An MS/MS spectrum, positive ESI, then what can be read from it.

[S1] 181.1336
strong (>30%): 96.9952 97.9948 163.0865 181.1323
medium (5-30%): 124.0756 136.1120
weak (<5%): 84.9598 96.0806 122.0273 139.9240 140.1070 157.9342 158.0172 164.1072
Tentative composition C10H17N2O+. Eluted at 0.7 min.

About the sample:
Source given for the study: environmental samples
MS platform: Q Exactive
Preparation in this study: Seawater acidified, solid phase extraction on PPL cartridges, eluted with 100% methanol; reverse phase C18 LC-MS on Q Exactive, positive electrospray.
Extract: solid phase extraction (PPL), methanol
Method: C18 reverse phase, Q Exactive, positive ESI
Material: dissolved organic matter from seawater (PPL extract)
Dataset: Lab ETNP 2017 and 2018
